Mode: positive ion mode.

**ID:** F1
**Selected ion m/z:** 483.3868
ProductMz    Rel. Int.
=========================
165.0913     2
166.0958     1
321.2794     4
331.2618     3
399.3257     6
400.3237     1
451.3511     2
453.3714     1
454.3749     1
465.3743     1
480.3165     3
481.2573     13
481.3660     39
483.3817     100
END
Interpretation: Tentative composition C30H52NaO3+. This scan alone may not settle the call. RT 8.2 min.

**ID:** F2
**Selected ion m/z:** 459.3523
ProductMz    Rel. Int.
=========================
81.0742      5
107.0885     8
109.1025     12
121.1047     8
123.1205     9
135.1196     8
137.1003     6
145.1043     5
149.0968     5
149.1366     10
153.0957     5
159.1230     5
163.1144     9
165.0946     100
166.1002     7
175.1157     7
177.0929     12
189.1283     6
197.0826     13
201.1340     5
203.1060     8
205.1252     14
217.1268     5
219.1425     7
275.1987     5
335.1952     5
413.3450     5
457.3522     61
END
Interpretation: Composition C29H47O4+; not identified further. This scan alone may not settle the call. Much of the strong signal is not assigned to this ion. RT 8.2 min.

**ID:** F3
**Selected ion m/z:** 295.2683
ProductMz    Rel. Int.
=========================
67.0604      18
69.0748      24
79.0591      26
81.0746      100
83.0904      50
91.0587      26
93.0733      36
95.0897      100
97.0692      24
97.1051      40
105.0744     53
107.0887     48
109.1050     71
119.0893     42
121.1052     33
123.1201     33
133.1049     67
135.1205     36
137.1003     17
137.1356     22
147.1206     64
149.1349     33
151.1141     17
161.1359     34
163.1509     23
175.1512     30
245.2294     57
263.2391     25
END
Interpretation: Formula: undetermined. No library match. RT 7.9 min.

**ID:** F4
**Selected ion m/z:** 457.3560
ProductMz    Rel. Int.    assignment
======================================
107.0910     3
109.1061     6
119.0878     3
165.0936     41           C10H13O2+
166.0995     5
457.3506     100          C26H49O6+ (precursor)
END
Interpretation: Tentative composition C26H49O6+. This scan alone may not settle the call. RT 8.1 min.

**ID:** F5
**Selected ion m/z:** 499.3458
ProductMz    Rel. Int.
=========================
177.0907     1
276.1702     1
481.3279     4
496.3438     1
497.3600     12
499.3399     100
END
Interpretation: Tentative composition C29H48NaO5+. This scan alone may not settle the call. RT 8.2 min.

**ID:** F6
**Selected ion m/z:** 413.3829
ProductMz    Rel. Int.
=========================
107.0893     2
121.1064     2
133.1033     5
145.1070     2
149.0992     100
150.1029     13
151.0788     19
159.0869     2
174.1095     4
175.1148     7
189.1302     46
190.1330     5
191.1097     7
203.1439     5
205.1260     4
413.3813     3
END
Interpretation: Tentative composition C29H49O+. This scan alone may not settle the call. Much of the strong signal is not assigned to this ion. RT 8.1 min.

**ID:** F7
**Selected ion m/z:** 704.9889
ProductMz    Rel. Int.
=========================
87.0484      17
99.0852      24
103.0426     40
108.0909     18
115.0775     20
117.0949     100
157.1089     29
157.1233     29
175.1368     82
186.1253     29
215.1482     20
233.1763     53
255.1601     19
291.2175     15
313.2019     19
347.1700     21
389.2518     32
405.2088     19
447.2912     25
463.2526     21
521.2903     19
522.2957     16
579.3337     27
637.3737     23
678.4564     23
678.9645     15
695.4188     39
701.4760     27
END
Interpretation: Formula candidates: C19H22BrF3KN4O14+, score 1.00. The first would be C19H22BrF3N4O14 as [M+K]+. If C19H22BrF3KN4O14+: peaks explained: 215.1482 C7H18F3N4+, 186.1253 C8H16N3O2+, 157.1233 C9H17O2+, 157.1089 C6H13N4O+, 115.0775 C6H11O2+. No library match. RT 8.2 min.

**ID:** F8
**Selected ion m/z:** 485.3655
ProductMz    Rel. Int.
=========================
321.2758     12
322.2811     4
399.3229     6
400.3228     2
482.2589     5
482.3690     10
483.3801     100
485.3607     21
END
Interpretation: Tentative composition C29H50NaO4+. Another ion of the same compound would help confirm this. Much of the strong signal is not assigned to this ion. RT 8.2 min.

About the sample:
Organism: Mus musculus
Instrument: impact
Study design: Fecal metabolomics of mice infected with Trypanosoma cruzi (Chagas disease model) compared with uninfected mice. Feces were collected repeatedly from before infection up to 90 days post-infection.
Extract: 50% methanol
Infection phase: post
Latitude and longitude as deposited: 32.84 N, 117.26 W
Treatment: Trypanosoma cruzi infection (CL+Luc)
Health: Chagas disease (infected)
Material: feces
Method: LC-MS C18 positive ESI, maXis Impact
Time: day 7 post-infection
